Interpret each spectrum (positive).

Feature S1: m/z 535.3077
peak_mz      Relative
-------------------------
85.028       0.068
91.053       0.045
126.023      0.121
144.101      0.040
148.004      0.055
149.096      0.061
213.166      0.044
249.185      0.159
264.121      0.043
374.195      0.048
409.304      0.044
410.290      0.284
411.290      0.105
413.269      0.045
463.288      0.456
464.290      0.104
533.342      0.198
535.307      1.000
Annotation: No confident formula. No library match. Retention time: 4.5 min.

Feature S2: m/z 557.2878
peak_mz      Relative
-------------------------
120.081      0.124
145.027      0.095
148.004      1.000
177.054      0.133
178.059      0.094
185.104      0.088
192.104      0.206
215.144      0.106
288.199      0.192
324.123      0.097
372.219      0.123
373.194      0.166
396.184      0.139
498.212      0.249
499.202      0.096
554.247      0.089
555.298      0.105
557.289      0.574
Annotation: Neutral losses: C3H9N to 498.212. Fragments with one fitting formula: 120.081 C8H10N+. No confident formula. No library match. Retention time: 4.5 min.

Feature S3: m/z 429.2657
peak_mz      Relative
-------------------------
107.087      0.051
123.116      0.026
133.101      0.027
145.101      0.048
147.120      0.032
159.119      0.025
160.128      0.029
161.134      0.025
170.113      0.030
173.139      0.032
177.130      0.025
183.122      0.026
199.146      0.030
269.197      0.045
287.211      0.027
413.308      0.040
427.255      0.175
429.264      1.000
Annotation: Fragments with one fitting formula: 173.139 C7H17N4O+, 145.101 C11H13+, 107.087 C8H11+. No confident formula. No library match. Retention time: 4.9 min.

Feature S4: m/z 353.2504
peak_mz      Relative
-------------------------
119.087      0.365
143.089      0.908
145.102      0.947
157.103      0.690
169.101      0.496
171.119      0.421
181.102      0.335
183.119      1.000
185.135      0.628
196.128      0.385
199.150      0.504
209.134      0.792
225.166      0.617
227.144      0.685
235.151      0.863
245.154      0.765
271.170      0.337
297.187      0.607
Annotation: Ion formula C24H33O2+; adduct and structure open. A better scan would help confirm this. Confidence 0.90. Retention time: 4.9 min.
Peak formulas, by exact mass: 145.102 = C11H13+; 157.103 = C12H13+; 169.101 = C13H13+; 181.102 = C14H13+; 199.150 = C15H19+; 209.134 = C16H17+; 225.166 = C17H21+; 227.144 = C16H19O+; 245.154 = C16H21O2+; 271.170 = C18H23O2+; 297.187 = C20H25O2+

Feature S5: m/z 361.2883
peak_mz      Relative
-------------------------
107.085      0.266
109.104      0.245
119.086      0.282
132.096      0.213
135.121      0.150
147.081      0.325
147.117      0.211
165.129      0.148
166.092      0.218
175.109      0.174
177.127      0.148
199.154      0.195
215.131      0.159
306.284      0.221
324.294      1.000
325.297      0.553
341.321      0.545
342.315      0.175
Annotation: Ion formula probably C22H37N2O2+. A better scan would help confirm this. Much of the strong signal is not assigned to this ion. Retention time: 5.0 min.

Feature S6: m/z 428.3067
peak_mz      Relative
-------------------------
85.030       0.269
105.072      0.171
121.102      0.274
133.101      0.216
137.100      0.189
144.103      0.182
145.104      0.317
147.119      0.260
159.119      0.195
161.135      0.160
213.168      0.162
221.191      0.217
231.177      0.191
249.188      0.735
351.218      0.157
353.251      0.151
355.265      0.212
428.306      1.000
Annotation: Fragments with one fitting formula: 144.103 C7H14NO2+, 133.101 C10H13+, 121.102 C9H13+. No confident formula. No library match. Retention time: 5.0 min.

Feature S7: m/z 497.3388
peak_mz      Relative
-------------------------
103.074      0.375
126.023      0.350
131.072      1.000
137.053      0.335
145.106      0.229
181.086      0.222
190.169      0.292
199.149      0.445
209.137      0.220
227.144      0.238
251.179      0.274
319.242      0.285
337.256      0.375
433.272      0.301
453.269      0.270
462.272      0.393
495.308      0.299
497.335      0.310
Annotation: No confident formula. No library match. Retention time: 5.1 min.

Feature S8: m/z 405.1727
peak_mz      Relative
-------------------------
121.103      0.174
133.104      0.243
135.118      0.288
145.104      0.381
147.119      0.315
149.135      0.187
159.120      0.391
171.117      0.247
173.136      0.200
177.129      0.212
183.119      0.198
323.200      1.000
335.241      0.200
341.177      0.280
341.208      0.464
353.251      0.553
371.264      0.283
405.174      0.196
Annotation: Fragments with one fitting formula: 171.117 C13H15+. No confident formula. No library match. Retention time: 5.1 min.

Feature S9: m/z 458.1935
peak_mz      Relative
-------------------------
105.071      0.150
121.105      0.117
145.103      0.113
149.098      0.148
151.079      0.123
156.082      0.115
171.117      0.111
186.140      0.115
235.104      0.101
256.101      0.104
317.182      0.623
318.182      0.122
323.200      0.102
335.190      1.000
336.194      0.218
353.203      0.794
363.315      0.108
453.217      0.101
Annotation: Fragments with one fitting formula: 171.117 C13H15+, 156.082 C11H10N+, 149.098 C10H13O+, 105.071 C8H9+. No confident formula. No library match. Retention time: 5.1 min.

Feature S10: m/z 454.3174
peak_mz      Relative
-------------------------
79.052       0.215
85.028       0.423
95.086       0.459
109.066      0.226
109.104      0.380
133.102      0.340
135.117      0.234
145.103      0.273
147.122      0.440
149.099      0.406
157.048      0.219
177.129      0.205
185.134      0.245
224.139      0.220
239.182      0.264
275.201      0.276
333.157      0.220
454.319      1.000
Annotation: Ion formula probably C25H44NO6+. Much of the strong signal is not assigned to this ion. Retention time: 5.3 min.

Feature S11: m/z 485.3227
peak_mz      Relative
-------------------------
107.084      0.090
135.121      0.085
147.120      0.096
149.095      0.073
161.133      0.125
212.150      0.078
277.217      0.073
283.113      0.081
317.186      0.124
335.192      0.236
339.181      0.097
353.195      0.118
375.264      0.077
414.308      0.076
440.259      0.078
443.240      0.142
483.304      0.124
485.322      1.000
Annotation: Fragments with one fitting formula: 161.133 C12H17+. No confident formula. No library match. Retention time: 5.3 min.

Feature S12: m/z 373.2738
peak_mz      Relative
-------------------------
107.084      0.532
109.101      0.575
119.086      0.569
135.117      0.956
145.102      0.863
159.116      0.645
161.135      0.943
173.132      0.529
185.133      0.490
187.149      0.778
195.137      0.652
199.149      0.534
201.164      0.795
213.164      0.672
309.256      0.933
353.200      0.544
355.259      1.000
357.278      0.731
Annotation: Ion formula C24H37O3+; adduct and structure open. Confidence 1.00. Retention time: 5.7 min.
Candidates, with the chance of each: 7alpha-hydroxy-3-oxo-5beta-cholan-24-oate, CC(CCC(=O)O)C1CCC2C3C(O)CC4CC(=O)CCC4(C)C3CCC12C as [M+H-H2O]+, p=0.30; CC(CCC(=O)O)C1CCC2C3CC(=O)C4CC(O)CCC4(C)C3CCC12C as [M+H-H2O]+, p=0.07; 3beta-Hydroxy-11-oxo-5beta-cholan-24-oic Acid, CC(CCC(=O)O)C1CCC2C3CCC4CC(O)CCC4(C)C3C(=O)CC12C as [M+H-H2O]+, p=0.07; Muricholic acid, CC(CCC(=O)O)C1CCC2C3C(O)C(O)C4CC(O)CCC4(C)C3CCC12C as [M+H-2H2O]+, p=0.03; none of these, p=0.53
Peak formulas, by exact mass: 107.084 = C8H11+; 109.101 = C8H13+; 119.086 = C9H11+; 135.117 = C10H15+; 145.102 = C11H13+; 159.116 = C12H15+; 173.132 = C13H17+; 185.133 = C14H17+; 187.149 = C14H19+; 195.137 = C12H19O2+; 199.149 = C15H19+; 201.164 = C15H21+; 213.164 = C16H21+; 309.256 = C23H33+

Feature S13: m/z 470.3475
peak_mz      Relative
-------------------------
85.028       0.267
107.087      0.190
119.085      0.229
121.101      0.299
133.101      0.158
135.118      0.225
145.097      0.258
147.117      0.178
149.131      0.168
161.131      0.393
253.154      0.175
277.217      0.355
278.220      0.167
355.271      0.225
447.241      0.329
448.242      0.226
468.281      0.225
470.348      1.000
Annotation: Ion formula probably C26H48NO6+. Confidence 0.62. Retention time: 6.1 min.
Peak formulas, by exact mass: 85.028 = C4H5O2+; 107.087 = C8H11+; 119.085 = C9H11+; 121.101 = C9H13+; 133.101 = C10H13+; 135.118 = C10H15+; 147.117 = C11H15+; 161.131 = C12H17+; 277.217 = C18H29O2+; 470.348 = C26H48NO6+ (precursor)

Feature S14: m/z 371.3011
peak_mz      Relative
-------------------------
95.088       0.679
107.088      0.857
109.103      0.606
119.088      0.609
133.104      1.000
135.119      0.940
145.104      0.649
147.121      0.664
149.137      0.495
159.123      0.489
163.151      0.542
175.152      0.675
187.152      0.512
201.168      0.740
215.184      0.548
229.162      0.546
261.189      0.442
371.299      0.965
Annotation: Fragments with one fitting formula: 159.123 C6H15N4O+. No confident formula. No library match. Retention time: 7.0 min.

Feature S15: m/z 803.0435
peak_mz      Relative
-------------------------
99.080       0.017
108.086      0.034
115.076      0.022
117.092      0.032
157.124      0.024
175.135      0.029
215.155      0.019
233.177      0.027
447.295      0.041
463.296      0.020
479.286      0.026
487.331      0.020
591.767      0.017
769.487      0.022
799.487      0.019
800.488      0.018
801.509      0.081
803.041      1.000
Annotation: Fragments with one fitting formula: 157.124 C9H17O2+, 117.092 C6H13O2+, 115.076 C6H11O2+. No confident formula. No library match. Retention time: 8.5 min.

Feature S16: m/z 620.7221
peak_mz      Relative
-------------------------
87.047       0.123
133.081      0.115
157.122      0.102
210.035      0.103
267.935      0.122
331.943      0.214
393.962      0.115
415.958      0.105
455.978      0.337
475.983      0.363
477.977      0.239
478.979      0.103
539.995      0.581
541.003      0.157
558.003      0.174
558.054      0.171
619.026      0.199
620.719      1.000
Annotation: Likely inorganic or metal-containing ion. A better scan would help confirm this. Confidence 0.78. Retention time: 8.6 min.

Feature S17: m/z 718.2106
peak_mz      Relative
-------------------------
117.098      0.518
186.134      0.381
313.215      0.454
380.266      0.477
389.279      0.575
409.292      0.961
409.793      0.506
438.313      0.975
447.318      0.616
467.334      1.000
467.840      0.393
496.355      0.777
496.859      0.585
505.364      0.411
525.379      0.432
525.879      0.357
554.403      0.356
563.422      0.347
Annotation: No confident formula. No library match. Retention time: 11.5 min.

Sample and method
Species: Mus musculus
Acquired on: maXis
Material: feces
Method: C18 reverse phase, positive ESI LC-MS/MS
Time: day after treatment: d12
Treatment stage: Post-treatment
Treatment: drinking water only (control)
MassIVE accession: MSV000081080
